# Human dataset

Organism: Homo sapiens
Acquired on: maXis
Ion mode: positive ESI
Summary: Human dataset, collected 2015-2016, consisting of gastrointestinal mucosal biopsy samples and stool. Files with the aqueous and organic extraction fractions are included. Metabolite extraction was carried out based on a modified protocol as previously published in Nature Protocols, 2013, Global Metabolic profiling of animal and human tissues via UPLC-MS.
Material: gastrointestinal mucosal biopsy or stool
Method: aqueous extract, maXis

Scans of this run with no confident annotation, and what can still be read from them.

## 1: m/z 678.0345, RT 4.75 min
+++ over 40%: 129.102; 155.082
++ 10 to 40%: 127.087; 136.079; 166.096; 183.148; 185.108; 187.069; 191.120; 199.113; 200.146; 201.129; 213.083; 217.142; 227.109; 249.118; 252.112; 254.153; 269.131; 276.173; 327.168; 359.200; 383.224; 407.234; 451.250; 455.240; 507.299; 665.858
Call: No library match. Formula: undetermined. Fragments with one fitting formula: 127.087 C6H11N2O+.

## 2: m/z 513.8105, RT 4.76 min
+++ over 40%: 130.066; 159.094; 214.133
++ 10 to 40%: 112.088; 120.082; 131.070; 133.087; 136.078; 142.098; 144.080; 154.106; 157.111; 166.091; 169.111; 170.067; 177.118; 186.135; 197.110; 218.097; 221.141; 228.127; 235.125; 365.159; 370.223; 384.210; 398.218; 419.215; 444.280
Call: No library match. Formula: undetermined. Fragments with one fitting formula: 144.080 C10H10N+.

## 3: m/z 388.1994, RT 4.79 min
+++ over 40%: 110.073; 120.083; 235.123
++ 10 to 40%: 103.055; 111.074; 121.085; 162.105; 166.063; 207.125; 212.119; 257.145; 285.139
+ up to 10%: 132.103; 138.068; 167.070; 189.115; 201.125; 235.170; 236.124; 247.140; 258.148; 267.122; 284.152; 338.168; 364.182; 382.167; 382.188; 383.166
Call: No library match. Formula: undetermined. Fragments with one fitting formula: 132.103 C6H14NO2+, 103.055 C8H7+.

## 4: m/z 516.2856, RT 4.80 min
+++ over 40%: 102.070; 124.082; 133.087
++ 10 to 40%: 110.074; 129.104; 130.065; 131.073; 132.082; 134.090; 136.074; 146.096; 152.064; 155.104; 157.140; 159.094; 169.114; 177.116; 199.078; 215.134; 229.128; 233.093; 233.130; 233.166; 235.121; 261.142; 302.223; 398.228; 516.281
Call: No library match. Formula: undetermined. Fragments with one fitting formula: 146.096 C10H12N+, 130.065 C9H8N+.

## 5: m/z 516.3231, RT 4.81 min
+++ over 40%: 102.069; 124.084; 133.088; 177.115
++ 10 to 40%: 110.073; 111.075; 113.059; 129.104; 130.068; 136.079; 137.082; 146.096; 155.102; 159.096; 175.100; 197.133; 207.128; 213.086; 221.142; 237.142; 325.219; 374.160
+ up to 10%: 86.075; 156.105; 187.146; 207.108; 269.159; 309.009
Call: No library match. Formula: undetermined. Fragments with one fitting formula: 146.096 C10H12N+.

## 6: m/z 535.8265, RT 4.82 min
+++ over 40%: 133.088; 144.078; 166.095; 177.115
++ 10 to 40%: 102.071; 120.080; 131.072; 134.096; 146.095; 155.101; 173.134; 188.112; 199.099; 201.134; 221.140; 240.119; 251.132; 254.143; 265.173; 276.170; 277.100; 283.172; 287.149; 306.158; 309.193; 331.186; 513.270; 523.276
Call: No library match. Formula: undetermined. Fragments with one fitting formula: 134.096 C9H12N+, 120.080 C8H10N+.

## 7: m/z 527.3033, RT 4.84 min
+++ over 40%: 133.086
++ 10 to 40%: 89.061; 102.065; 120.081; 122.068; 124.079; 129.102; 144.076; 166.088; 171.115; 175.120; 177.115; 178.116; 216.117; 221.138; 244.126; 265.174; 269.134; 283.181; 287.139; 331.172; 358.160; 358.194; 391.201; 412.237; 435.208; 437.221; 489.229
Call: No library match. Formula: undetermined. Fragments with one fitting formula: 120.081 C8H10N+.

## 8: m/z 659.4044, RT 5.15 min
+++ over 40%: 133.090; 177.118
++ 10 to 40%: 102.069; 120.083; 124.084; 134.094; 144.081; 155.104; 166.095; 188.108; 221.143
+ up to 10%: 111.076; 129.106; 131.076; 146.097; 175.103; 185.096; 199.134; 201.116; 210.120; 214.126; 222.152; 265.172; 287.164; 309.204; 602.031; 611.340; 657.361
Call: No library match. Formula: undetermined. Fragments with one fitting formula: 146.097 C10H12N+, 144.081 C10H10N+.

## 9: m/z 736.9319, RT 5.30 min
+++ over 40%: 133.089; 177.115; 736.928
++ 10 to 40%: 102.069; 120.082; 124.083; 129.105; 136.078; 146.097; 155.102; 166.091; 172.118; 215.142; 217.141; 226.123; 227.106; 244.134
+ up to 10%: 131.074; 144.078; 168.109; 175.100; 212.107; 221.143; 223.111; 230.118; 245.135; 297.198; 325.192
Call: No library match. Formula: undetermined. Fragments with one fitting formula: 172.118 C6H14N5O+, 146.097 C10H12N+.

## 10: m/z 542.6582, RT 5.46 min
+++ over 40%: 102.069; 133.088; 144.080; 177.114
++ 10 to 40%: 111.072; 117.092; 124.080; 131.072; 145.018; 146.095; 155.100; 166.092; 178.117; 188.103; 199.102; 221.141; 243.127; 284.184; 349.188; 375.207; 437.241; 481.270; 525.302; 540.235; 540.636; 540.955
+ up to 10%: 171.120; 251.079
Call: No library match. Formula: undetermined. Fragments with one fitting formula: 144.080 C10H10N+, 117.092 C6H13O2+.

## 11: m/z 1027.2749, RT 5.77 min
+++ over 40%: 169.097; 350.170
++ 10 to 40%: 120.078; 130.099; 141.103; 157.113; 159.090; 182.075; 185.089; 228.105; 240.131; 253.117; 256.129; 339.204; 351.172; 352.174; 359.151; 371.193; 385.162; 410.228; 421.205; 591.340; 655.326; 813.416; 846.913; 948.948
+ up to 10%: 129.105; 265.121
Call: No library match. Formula: undetermined. Fragments with one fitting formula: 141.103 C7H13N2O+.

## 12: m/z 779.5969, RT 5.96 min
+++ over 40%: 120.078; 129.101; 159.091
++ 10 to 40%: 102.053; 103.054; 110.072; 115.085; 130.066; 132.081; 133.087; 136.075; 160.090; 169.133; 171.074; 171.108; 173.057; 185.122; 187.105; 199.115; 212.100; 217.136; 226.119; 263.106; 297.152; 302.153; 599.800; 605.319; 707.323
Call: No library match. Formula: undetermined. Fragments with one fitting formula: 132.081 C9H10N+, 130.066 C9H8N+, 115.085 C5H11N2O+, 103.054 C8H7+.

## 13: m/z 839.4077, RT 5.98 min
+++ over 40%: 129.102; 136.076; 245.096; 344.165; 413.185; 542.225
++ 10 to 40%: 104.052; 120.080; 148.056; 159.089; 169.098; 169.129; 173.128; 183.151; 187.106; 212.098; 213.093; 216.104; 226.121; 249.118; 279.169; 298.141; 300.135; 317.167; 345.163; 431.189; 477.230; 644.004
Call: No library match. Formula: undetermined. Fragments with one fitting formula: 136.076 C8H10NO+, 120.080 C8H10N+.

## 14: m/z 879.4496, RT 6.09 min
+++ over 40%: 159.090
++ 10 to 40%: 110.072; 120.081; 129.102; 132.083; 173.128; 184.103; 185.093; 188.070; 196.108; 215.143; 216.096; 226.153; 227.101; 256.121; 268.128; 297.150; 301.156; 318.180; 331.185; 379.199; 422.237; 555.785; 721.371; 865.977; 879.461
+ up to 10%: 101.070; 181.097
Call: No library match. Formula: undetermined. Fragments with one fitting formula: 120.081 C8H10N+, 101.070 C4H9N2O+.

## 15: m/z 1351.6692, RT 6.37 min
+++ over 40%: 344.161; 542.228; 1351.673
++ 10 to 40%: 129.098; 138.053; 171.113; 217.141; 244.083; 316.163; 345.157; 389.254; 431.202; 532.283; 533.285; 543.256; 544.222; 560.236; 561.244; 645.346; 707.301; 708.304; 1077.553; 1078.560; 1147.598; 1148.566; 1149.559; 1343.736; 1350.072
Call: Ion formula probably C63H95N14O17S+.
Peak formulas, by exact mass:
1351.673 = C63H95N14O17S+ (precursor)
171.113 = C8H15N2O2+

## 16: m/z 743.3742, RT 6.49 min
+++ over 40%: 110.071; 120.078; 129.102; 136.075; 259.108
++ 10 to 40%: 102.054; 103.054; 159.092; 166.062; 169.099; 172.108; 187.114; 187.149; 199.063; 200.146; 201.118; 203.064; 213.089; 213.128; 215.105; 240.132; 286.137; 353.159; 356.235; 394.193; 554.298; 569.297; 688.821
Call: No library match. Formula: undetermined. Fragments with one fitting formula: 103.054 C8H7+, 102.054 C4H8NO2+.

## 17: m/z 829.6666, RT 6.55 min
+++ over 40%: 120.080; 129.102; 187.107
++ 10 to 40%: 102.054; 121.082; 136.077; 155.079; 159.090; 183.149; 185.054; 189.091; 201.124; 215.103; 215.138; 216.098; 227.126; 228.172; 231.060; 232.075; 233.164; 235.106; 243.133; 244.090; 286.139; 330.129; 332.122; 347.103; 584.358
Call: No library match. Formula: undetermined. Fragments with one fitting formula: 120.080 C8H10N+, 102.054 C4H8NO2+.

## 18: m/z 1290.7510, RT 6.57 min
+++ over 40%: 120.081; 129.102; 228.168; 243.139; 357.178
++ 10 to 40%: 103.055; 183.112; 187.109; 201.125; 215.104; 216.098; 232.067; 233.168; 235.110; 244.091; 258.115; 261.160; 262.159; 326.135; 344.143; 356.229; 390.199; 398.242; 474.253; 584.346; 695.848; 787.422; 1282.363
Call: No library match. Formula: undetermined. Fragments with one fitting formula: 120.081 C8H10N+, 103.055 C8H7+.

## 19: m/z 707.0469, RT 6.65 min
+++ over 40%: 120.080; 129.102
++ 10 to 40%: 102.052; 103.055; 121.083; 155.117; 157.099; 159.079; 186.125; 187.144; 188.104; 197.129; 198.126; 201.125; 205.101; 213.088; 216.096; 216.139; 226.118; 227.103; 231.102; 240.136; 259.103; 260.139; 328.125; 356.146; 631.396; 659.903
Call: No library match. Formula: undetermined. Fragments with one fitting formula: 103.055 C8H7+.
